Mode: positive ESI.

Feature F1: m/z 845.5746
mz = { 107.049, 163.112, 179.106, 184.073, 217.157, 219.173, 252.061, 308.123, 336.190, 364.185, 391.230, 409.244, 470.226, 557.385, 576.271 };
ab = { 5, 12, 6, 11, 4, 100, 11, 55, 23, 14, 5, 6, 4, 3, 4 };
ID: Low-mass fragments fit 163.112 C11H15O+, 107.049 C7H7O+. No confident formula. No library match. It comes off at 1978 s.

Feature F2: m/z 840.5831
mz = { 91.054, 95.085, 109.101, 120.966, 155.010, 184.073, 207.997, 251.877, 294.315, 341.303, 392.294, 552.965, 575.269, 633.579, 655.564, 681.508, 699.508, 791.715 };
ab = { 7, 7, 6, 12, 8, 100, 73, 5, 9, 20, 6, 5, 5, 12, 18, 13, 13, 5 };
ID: Low-mass fragments fit 109.101 C8H13+, 95.085 C7H11+, 91.054 C7H7+. No confident formula. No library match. It comes off at 1930 s.

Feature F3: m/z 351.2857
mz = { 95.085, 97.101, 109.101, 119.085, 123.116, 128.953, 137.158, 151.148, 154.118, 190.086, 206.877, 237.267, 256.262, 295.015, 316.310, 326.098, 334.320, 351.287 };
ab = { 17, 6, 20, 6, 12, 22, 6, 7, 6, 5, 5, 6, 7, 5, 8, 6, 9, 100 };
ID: Low-mass fragments fit 151.148 C11H19+, 123.116 C9H15+, 119.085 C9H11+, 109.101 C8H13+, 97.101 C7H13+, 95.085 C7H11+. No confident formula. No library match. It comes off at 1883 s.

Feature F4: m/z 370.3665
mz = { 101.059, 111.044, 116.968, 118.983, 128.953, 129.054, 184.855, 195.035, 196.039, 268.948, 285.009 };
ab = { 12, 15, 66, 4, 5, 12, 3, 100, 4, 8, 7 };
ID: Ion formula probably C23H48NO2+. A better scan would help confirm this. Much of the strong signal is not assigned to this ion. It comes off at 1915 s.

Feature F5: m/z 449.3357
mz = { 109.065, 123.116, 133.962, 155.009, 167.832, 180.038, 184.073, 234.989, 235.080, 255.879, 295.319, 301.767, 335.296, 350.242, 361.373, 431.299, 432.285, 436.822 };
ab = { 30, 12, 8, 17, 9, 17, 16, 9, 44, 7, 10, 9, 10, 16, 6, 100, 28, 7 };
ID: Ion formula probably C26H45N2O4+. A better scan would help confirm this. It comes off at 1962 s.

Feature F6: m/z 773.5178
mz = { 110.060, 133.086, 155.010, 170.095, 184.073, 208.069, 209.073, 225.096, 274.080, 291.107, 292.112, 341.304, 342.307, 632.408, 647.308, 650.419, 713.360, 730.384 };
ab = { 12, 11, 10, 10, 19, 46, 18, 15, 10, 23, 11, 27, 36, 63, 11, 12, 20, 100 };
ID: Low-mass fragments fit 133.086 C6H13O3+, 110.060 C6H8NO+. No confident formula. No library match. It comes off at 1868 s.

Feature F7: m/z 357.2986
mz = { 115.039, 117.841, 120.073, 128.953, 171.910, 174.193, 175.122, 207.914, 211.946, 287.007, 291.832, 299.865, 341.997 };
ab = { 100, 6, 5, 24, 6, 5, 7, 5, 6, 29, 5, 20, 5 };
assignment = ["C5H7O3+", "", "", "", "", "", "", "", "", "", "", "", ""]
ID: Ion formula probably C21H41O4+. A better scan would help confirm this. (p = 0.72). It comes off at 1847 s.

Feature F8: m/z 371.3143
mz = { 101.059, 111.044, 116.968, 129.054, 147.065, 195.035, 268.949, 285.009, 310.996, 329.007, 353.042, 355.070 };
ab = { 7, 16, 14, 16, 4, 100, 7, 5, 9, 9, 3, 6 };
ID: Composition C22H43O4+; not identified further. Much of the strong signal is not assigned to this ion. It comes off at 1986 s.

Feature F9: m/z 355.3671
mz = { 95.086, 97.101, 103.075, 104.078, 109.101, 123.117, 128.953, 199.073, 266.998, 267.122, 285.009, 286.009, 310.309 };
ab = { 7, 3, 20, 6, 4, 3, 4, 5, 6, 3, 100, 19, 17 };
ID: Reads as siloxane background ion. (p = 0.95). It comes off at 1819 s.

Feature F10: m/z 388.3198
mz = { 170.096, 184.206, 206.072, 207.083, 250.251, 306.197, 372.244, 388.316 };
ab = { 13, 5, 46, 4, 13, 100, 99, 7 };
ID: Ion formula probably C25H42NO2+. A better scan would help confirm this. Much of the strong signal is not assigned to this ion. It comes off at 1817 s.

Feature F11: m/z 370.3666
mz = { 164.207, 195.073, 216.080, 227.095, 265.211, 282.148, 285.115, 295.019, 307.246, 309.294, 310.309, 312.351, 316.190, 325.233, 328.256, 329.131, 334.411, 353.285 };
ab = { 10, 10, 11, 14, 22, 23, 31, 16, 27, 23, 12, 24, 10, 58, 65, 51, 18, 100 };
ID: Ion formula probably C23H48NO2+. Much of the strong signal is not assigned to this ion. It comes off at 1920 s.

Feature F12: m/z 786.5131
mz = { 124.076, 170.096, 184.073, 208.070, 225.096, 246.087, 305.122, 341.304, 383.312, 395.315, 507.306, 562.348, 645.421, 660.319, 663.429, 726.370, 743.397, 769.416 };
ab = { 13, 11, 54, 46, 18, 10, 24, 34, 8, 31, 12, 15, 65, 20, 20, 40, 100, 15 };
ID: Low-mass fragments fit 170.096 C12H12N+, 124.076 C7H10NO+. No confident formula. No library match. It comes off at 1865 s.

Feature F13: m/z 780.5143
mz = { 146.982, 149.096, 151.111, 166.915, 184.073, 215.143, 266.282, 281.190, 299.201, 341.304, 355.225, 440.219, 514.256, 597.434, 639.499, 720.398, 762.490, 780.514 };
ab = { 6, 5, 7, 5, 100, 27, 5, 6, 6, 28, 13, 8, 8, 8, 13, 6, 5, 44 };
assignment = ["", "C10H13O+", "C10H15O+", "", "C5H15NO4P+", "C15H19O+", "", "C20H25O+", "C20H27O2+", "C21H41O3+", "C23H31O3+", "C22H35NO6P+", "C25H41NO8P+", "", "C41H67O5+", "", "", "C43H75NO9P+ (precursor)"]
ID: Ion formula probably C43H75NO9P+. (p = 0.54). It comes off at 1955 s.

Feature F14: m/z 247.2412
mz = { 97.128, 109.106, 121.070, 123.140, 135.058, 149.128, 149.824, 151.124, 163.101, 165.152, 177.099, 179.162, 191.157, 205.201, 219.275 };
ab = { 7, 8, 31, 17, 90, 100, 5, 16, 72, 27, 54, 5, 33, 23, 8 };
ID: Composition C18H31+; not identified further. A better scan would help confirm this. Much of the strong signal is not assigned to this ion. It comes off at 1817 s.

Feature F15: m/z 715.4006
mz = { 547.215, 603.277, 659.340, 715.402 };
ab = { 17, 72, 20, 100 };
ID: Losses from the precursor: C4H8 to 659.340. Formula candidates: C33H64O14P+ (score 0.27, explains 93%); C38H60NaO11+ (score 0.10, explains 93%); C40H59O11+ (score 0.09, explains 93%). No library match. It comes off at 2008 s.

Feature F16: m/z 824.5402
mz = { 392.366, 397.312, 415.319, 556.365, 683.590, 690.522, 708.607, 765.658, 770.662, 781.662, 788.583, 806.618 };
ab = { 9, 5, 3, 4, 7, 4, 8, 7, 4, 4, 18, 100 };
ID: Composition C45H79NO10P+; not identified further. A better scan would help confirm this. Much of the strong signal is not assigned to this ion. It comes off at 1947 s.

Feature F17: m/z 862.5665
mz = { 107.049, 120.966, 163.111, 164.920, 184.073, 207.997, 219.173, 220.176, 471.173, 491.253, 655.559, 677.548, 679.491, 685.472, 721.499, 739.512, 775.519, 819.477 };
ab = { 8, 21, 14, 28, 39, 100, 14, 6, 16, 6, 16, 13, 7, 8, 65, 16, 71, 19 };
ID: Low-mass fragments fit 163.111 C11H15O+, 107.049 C7H7O+. No confident formula. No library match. It comes off at 1972 s.

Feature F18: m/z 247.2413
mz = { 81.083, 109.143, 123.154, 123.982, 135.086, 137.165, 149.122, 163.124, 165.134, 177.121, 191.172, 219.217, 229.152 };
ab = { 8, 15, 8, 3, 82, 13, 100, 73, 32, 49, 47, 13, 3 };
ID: Composition C18H31+; not identified further. A better scan would help confirm this. Much of the strong signal is not assigned to this ion. It comes off at 1883 s.

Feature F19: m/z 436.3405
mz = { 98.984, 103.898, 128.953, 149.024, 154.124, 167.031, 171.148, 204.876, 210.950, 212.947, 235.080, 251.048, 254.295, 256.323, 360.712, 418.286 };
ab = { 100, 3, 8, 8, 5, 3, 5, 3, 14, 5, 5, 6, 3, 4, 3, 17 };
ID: Ion formula probably C26H46NO4+. A better scan would help confirm this. Much of the strong signal is not assigned to this ion. It comes off at 1853 s.

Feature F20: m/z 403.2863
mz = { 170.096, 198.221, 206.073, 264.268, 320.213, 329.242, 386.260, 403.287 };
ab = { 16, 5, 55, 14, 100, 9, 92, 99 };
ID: Losses from the precursor: NH3 to 386.260. Low-mass fragments fit 170.096 C12H12N+. Formula candidates: C25H40ClN2+ (score 0.23, explains 91%). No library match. It comes off at 1829 s.

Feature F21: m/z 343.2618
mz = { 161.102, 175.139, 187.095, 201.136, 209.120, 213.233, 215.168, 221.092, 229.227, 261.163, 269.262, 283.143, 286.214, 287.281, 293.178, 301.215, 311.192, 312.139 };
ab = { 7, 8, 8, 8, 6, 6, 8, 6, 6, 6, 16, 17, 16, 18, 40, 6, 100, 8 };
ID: Composition C23H35O2+; not identified further. A better scan would help confirm this. It comes off at 1807 s.

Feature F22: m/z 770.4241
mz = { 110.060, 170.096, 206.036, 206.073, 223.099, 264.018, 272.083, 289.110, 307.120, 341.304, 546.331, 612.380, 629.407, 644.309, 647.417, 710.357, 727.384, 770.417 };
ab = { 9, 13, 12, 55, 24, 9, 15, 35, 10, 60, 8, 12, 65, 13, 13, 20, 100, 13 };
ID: Losses from the precursor: C2H8NO4P to 629.407. Low-mass fragments fit 170.096 C12H12N+, 110.060 C6H8NO+. No confident formula. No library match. It comes off at 1864 s.

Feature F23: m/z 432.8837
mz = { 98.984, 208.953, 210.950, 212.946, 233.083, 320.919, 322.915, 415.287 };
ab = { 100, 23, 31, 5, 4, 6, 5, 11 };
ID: Reads as inorganic or metal-containing ion. (p = 0.80). It comes off at 1842 s.

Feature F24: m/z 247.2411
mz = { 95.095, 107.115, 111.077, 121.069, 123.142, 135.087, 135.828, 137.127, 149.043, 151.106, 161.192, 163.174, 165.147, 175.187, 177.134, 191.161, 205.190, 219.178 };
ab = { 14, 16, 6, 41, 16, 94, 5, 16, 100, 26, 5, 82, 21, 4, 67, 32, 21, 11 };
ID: Composition C18H31+; not identified further. A better scan would help confirm this. Much of the strong signal is not assigned to this ion. It comes off at 1962 s.

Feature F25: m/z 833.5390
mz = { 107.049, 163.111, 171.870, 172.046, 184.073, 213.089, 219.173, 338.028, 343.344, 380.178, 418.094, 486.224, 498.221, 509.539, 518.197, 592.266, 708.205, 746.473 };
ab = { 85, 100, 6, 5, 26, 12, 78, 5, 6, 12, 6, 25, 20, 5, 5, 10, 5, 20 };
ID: Low-mass fragments fit 163.111 C11H15O+, 107.049 C7H7O+. No confident formula. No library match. It comes off at 1992 s.

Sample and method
Species: Mus musculus
Mass spectrometer: LTQ Orbitrap Velos
This injection: strain: C57BL/6J; method: LC-MS/MS lipidomics, positive mode, C18 150 mm; material: brain cortex; treatment: mock (PBS); time: 2 days; extract: MPLEx chloroform/methanol, lipid phase
Data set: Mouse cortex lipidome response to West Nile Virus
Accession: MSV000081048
